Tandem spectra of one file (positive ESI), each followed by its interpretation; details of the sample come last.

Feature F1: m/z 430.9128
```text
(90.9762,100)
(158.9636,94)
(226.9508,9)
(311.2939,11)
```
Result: Probably not a sample metabolite as such: salt cluster ion, C6H6O12Na7+. Retention 24.7 min.

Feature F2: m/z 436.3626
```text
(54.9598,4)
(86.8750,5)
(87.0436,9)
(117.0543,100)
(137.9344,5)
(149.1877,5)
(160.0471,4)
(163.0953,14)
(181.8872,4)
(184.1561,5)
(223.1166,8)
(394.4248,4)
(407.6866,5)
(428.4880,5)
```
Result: By mass alone: 117.0543 C5H9O3+, 87.0436 C4H7O2+. Ranked ion formulas (unconfirmed): C23H50NO6+ (score 0.38, explains 39%). Retention 20.2 min.

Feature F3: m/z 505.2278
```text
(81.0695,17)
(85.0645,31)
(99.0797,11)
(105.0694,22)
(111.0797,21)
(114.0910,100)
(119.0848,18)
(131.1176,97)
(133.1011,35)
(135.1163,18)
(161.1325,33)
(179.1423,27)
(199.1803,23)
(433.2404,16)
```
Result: By mass alone: 161.1325 C12H17+, 135.1163 C10H15+, 133.1011 C10H13+, 131.1176 C6H15N2O+, 119.0848 C9H11+, 114.0910 C6H12NO+, 111.0797 C7H11O+, 105.0694 C8H9+, 99.0797 C6H11O+, 85.0645 C5H9O+, 81.0695 C6H9+. Retention 11.2 min.

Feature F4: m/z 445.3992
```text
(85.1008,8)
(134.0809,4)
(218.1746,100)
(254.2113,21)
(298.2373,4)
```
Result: Ranked ion formulas (unconfirmed): C25H53N2O4+ (score 0.56, explains 53%). If C25H53N2O4+: main product ions: 218.1746 C11H24NO3+, 85.1008 C6H13+. Retention 21.4 min.

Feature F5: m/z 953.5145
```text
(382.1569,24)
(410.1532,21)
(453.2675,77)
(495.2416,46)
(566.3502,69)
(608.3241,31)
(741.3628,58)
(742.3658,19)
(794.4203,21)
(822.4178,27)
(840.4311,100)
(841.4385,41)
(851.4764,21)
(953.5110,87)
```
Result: Unknown. Retention 12.4 min.

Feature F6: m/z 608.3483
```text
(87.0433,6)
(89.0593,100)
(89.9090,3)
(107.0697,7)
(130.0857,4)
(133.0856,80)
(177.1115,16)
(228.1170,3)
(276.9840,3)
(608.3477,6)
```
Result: Ion C25H54NO15+, likely [M+NH4]+ of C25H50O15; structure open. Retention 5.9 min.
Candidates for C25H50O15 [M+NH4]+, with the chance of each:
OCCOCCOCCOCCOCCOCCOCCOCCOCCOCCOC1OCC(O)C(O)C1O (in silico) (13%)
OCCOCCOCCOCCOCCOCCOCCOCCOCCOCCOC1OC(CO)C(O)C1O (in silico) (6%)
O=C(O)OCCOCCOCCOCCOCCOCCOCCOCCOCCOCCOCCOCCO (4%)
something else (77%)
Peaks:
608.3477 C25H54NO15+ (precursor)
177.1115 C8H17O4+
133.0856 C6H13O3+
107.0697 C4H11O3+
89.0593 C4H9O2+
87.0433 C4H7O2+

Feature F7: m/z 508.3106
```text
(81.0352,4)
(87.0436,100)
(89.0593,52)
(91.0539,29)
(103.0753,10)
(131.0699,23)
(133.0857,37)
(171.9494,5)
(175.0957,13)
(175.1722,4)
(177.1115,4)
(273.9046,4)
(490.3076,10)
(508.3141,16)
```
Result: Ion formula probably C24H46NO10+. Retention 11.3 min.
Candidates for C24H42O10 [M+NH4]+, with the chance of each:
OCCOCCOCCOCCOCCOCCOCCOCCOCCOc1ccccc1 (15%)
something else (85%)
Peaks:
508.3141 C24H46NO10+ (precursor)
177.1115 C8H17O4+
175.0957 C8H15O4+
133.0857 C6H13O3+
131.0699 C6H11O3+
103.0753 C5H11O2+
91.0539 C7H7+
89.0593 C4H9O2+
87.0436 C4H7O2+

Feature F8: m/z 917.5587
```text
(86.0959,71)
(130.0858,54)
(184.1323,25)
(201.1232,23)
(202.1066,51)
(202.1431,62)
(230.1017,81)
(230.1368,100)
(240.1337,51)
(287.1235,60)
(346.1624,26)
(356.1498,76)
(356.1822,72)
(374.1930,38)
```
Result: By mass alone: 130.0858 C6H12NO2+, 86.0959 C5H12N+. Commonly read as 86.0959 (leucine or isoleucine immonium), though other structures fit. Retention 12.3 min.

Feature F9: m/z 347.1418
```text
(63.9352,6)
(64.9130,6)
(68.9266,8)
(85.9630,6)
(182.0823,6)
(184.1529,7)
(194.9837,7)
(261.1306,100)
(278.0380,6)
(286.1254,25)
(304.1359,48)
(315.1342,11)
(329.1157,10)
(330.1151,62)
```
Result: Precursor loses NH3 to 330.1151, HNCO to 304.1359. Ranked ion formulas (unconfirmed): C18H23N2O3S+ (score 0.82, explains 53%); C12H24N2NaO8+ (score 0.18, explains 53%). Top candidate: [M+H]+ of C18H22N2O3S. If C18H23N2O3S+: assigned ions: 330.1151 C18H20NO3S+, 304.1359 C17H22NO2S+, 286.1254 C17H20NOS+, 261.1306 C16H21OS+. Retention 4.1 min.

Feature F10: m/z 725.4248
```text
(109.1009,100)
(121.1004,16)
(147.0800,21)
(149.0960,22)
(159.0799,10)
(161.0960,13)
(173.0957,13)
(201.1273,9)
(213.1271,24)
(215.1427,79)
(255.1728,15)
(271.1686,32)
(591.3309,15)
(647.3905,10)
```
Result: Ion formula probably C42H61O10+. Retention 12.2 min.
Peaks:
647.3905 C40H55O7+ (loss of C2H6O3)
591.3309 C36H47O7+
271.1686 C18H23O2+
255.1728 C18H23O+
215.1427 C15H19O+
213.1271 C15H17O+
201.1273 C14H17O+
173.0957 C12H13O+
161.0960 C11H13O+
159.0799 C11H11O+
149.0960 C10H13O+
147.0800 C10H11O+
121.1004 C9H13+
109.1009 C8H13+

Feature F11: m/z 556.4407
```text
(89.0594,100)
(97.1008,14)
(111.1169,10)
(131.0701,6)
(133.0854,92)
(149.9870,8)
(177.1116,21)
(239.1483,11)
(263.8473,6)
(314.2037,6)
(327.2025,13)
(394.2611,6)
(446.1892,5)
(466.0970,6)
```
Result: Likely Octaethylene glycol monododecyl ether, CCCCCCCCCCCCOCCOCCOCCOCCOCCOCCOCCOCCO or a close isomer (C28H58O9, [M+NH4]+). Retention 14.5 min.
Candidates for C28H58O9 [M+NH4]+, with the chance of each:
Octaethylene glycol monododecyl ether, CCCCCCCCCCCCOCCOCCOCCOCCOCCOCCOCCOCCO (73%)
something else (27%)
Peaks:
239.1483 C10H23O6+
177.1116 C8H17O4+
133.0854 C6H13O3+
131.0701 C6H11O3+
111.1169 C8H15+
97.1008 C7H13+
89.0594 C4H9O2+

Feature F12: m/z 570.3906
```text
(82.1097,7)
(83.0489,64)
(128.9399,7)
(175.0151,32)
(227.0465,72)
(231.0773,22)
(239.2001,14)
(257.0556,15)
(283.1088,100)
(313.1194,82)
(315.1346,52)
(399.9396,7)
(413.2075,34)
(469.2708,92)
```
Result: Ranked ion formulas (unconfirmed): C31H57NO6P+ (score 0.64, explains 78%). Top candidate: [M+H]+ of C31H56NO6P. If C31H57NO6P+: fragment formulas: 469.2708 C25H42O6P+, 413.2075 C21H34O6P+, 315.1346 C15H24O5P+, 313.1194 C15H22O5P+, 283.1088 C14H20O4P+, 239.2001 C15H27O2+, 231.0773 C10H16O4P+, 227.0465 C10H12O4P+, 175.0151 C6H8O4P+, 83.0489 C5H7O+. Retention 21.9 min.

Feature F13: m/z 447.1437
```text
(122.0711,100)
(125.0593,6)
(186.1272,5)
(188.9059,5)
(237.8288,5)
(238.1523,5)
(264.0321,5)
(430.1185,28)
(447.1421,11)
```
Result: By mass alone: 125.0593 C7H9O2+, 122.0711 C6H8N3+. Retention 1.7 min.

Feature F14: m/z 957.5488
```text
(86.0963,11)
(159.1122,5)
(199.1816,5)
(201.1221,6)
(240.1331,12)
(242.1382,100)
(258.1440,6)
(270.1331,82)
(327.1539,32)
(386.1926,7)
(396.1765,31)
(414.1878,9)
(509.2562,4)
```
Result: By mass alone: 159.1122 C7H15N2O2+, 86.0963 C5H12N+. Retention 13.3 min.

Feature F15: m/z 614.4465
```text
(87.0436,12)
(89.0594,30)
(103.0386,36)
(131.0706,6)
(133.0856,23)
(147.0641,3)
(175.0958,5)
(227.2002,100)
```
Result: Tentatively CCCCCCCCCCCC(=O)OCCOCCOCCOCCOCCOCCOCCOCCOCCO or a related isomer (C30H60O11, [M+NH4]+). Class: Fatty Acyls. Retention 19.2 min.
Candidates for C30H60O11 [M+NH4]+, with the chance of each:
CCCCCCCCCCCC(=O)OCCOCCOCCOCCOCCOCCOCCOCCOCCO (69%)
something else (31%)
Peaks:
227.2002 C14H27O2+
175.0958 C8H15O4+
133.0856 C6H13O3+
131.0706 C6H11O3+
103.0386 C4H7O3+
89.0594 C4H9O2+
87.0436 C4H7O2+

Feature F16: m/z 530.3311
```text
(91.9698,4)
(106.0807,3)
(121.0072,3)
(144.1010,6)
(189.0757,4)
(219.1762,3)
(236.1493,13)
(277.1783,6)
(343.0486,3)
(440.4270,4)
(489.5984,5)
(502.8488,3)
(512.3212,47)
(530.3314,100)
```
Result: Ranked ion formulas (unconfirmed): C27H48NO9+ (score 0.92, explains 48%). Top candidate: [M+H]+ of C27H47NO9. If C27H48NO9+: fragment formulas: 512.3212 C27H46NO8+, 277.1783 C17H25O3+, 236.1493 C10H22NO5+, 189.0757 C8H13O5+, 144.1010 C7H14NO2+. Retention 10.8 min.

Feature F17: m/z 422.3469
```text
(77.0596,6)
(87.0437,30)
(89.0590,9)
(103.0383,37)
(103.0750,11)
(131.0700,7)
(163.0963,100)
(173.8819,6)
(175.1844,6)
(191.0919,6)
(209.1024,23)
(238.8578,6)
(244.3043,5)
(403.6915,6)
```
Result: Ranked ion formulas (unconfirmed): C22H48NO6+ (score 0.78, explains 52%). Top candidate: [M+NH4]+ of C22H44O6. If C22H48NO6+: peaks explained: 163.0963 C7H15O4+, 131.0700 C6H11O3+, 103.0750 C5H11O2+, 103.0383 C4H7O3+, 87.0437 C4H7O2+, 77.0596 C3H9O2+. Retention 19.2 min.

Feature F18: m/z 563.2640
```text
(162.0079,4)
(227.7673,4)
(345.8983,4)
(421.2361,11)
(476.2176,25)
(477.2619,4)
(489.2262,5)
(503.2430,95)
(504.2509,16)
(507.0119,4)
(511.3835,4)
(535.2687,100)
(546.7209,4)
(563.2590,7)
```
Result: Ion formula probably C34H35N4O4+. Retention 22.2 min.
Candidates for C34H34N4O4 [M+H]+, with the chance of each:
C=CC1=C(C)c2cc3[nH]c(cc4nc(cc5[nH]c(cc1n2)c(C)c5CCC(=O)O)C(CCOC=O)=C4C)c(C)c3C=C (20%)
something else (80%)
Peaks:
563.2590 C34H35N4O4+ (precursor)
535.2687 C33H35N4O3+ (loss of CO)
503.2430 C32H31N4O2+ (loss of C2H4O2)
489.2262 C31H29N4O2+ (loss of C3H6O2)
477.2619 C31H33N4O+ (loss of C3H2O3)

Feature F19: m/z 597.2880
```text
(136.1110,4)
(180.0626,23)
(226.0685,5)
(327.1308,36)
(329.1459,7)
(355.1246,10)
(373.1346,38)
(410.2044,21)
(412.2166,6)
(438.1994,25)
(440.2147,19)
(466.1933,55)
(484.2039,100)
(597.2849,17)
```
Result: Ion C28H46NaO12+, likely [M+Na]+ of C28H46O12; structure open. This ion alone may not settle the call. Retention 15.0 min.

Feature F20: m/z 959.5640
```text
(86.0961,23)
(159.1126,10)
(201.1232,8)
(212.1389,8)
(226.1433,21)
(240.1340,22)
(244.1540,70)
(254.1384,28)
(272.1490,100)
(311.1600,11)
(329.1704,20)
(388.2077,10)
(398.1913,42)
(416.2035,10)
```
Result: By mass alone: 159.1126 C7H15N2O2+, 86.0961 C5H12N+. Commonly read as 86.0961 (leucine or isoleucine immonium), though other structures fit. Retention 13.0 min.

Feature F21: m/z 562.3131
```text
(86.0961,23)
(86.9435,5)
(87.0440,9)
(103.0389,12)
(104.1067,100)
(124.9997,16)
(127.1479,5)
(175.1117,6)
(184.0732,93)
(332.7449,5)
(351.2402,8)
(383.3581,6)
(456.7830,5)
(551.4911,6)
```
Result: Ranked ion formulas (unconfirmed): C27H49NO9P+ (score 0.67, explains 69%). Top candidate: [M+H]+ of C27H48NO9P. If C27H49NO9P+: fragments: 184.0732 C5H15NO4P+, 175.1117 C12H15O+, 127.1479 C9H19+, 124.9997 C2H6O4P+, 104.1067 C5H14NO+, 103.0389 C4H7O3+, 87.0440 C4H7O2+, 86.0961 C5H12N+. Retention 15.1 min.

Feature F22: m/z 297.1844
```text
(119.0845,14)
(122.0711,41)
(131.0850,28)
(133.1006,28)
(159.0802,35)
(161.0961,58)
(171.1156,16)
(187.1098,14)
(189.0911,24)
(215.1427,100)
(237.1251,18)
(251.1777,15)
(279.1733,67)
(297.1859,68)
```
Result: Precursor loses H2O to 279.1733, CH2O2 to 251.1777. Ranked ion formulas (unconfirmed): C20H25O2+ (score 0.95, explains 54%). If C20H25O2+: main product ions: 279.1733 C20H23O+, 251.1777 C19H23+, 215.1427 C15H19O+, 189.0911 C12H13O2+, 171.1156 C13H15+, 161.0961 C11H13O+, 159.0802 C11H11O+, 133.1006 C10H13+, 131.0850 C10H11+, 119.0845 C9H11+. Retention 11.0 min.

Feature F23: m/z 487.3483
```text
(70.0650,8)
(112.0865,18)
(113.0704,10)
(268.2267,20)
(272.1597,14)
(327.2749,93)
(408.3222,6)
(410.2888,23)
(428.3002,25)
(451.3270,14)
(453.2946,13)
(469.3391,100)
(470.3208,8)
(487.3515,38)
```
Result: Ion C24H47N4O6+, likely [M+H]+ of C24H46N4O6; structure open. Retention 10.3 min.
Peaks:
487.3515 C24H47N4O6+ (precursor)
470.3208 C24H44N3O6+ (loss of NH3)
451.3270 C24H43N4O4+ (loss of 2 H2O)
428.3002 C23H42NO6+ (loss of CH5N3)
410.2888 C23H40NO5+ (loss of CH7N3O)
408.3222 C23H42N3O3+ (loss of CH5NO3)
327.2749 C17H35N4O2+
272.1597 C12H22N3O4+
268.2267 C16H30NO2+
113.0704 C5H9N2O+
112.0865 C5H10N3+
70.0650 C4H8N+

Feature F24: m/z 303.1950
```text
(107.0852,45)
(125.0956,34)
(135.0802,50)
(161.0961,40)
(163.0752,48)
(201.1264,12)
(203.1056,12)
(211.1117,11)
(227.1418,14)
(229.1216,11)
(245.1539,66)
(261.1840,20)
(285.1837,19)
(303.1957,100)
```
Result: Composition C19H27O3+; not identified further. Retention 16.0 min.
Candidates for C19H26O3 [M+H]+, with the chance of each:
Allethrin, C=CCC1=C(C)C(OC(=O)C2C(C=C(C)C)C2(C)C)CC1=O (17%)
something else (83%)
Peaks:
303.1957 C19H27O3+ (precursor)
285.1837 C19H25O2+ (loss of H2O)
261.1840 C17H25O2+ (loss of C2H2O)
229.1216 C15H17O2+ (loss of C4H10O)
227.1418 C16H19O+ (loss of C3H8O2)
203.1056 C13H15O2+
201.1264 C14H17O+
163.0752 C10H11O2+
161.0961 C11H13O+
135.0802 C9H11O+
125.0956 C8H13O+
107.0852 C8H11+

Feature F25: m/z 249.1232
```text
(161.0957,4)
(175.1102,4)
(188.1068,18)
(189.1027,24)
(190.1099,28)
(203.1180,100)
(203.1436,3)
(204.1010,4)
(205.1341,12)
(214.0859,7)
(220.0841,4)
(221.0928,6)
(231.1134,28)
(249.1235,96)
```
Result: Ion C13H17N2O3+, likely [M+H]+ of C13H16N2O3; structure open. Retention 3.7 min.
Peaks:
249.1235 C13H17N2O3+ (precursor)
214.0859 C13H12NO2+ (loss of H2O + NH3)
203.1180 C12H15N2O+ (loss of CH2O2)
190.1099 C11H14N2O+•
188.1068 C12H14NO+ (loss of CH3NO2)

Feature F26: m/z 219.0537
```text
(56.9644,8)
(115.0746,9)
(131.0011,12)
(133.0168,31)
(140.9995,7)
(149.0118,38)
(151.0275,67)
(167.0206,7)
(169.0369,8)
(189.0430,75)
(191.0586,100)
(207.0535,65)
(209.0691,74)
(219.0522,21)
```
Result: Probably not a sample metabolite as such: calcium adduct ion, CaC7H15O5+. Retention 1.9 min.

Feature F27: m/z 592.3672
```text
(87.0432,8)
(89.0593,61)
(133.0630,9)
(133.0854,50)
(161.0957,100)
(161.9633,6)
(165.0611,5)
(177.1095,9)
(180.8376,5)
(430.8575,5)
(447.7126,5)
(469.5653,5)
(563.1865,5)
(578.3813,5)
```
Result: By mass alone: 133.0854 C6H13O3+, 89.0593 C4H9O2+. Commonly read as 133.0854 (polyethylene glycol unit), 89.0593 (polyethylene glycol unit), though other structures fit. Ranked ion formulas (unconfirmed): C29H54NO11+ (score 0.27, explains 39%). Retention 12.0 min.

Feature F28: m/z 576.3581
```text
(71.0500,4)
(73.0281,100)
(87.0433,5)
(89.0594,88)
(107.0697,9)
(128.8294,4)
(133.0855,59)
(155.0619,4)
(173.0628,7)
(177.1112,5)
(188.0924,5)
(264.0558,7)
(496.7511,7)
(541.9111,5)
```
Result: Ion formula probably C25H54NO13+. Retention 7.6 min.
Candidates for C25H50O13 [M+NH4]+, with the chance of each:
CCOC(=O)CCOCCOCCOCCOCCOCCOCCOCCOCCOCCOCCO (24%)
OCCOCCOCCOCCOCCOCCOCCOCCOCCOCCOCCOCC1CO1 (17%)
something else (59%)
Peaks:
264.0558 C5H14NO11+
177.1112 C8H17O4+
133.0855 C6H13O3+
107.0697 C4H11O3+
89.0594 C4H9O2+
87.0433 C4H7O2+
73.0281 C3H5O2+

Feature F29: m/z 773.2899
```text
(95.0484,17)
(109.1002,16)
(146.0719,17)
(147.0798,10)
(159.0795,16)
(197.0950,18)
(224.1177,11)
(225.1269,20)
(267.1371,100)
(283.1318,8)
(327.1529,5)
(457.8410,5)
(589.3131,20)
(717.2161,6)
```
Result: By mass alone: 159.0795 C11H11O+, 95.0484 C6H7O+. Retention 14.9 min.

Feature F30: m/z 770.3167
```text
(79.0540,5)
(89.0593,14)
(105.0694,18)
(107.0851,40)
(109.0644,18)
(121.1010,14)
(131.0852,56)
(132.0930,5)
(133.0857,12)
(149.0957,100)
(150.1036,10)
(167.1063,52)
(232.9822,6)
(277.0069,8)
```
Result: By mass alone: 167.1063 C10H15O2+, 149.0957 C10H13O+, 133.0857 C6H13O3+, 131.0852 C10H11+, 121.1010 C9H13+, 109.0644 C7H9O+, 107.0851 C8H11+, 105.0694 C8H9+, 89.0593 C4H9O2+, 79.0540 C6H7+. Retention 13.5 min.

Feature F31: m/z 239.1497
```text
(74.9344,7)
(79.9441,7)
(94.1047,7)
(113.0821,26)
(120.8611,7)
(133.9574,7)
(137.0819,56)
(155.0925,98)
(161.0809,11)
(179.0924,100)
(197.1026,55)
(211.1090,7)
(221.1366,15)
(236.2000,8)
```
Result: Ion C11H19N4O2+, likely [M+H]+ of C11H18N4O2; structure open. Retention 0.4 min.
Peaks:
197.1026 C8H13N4O2+ (loss of C3H6)
179.0924 C8H11N4O+ (loss of C3H8O)
161.0809 C8H9N4+ (loss of C3H10O2)
155.0925 C6H11N4O+ (loss of C5H8O)
137.0819 C6H9N4+
113.0821 C4H9N4+

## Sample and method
Source given for the study: environmental samples
MS platform: Q Exactive
Study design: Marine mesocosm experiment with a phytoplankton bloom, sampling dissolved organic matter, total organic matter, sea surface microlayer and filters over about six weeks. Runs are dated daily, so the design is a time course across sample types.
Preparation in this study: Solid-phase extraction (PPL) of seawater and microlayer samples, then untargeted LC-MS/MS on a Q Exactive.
Sample: material: sea surface microlayer; extract: solid-phase extraction (PPL); setting: seaspray mesocosm
Data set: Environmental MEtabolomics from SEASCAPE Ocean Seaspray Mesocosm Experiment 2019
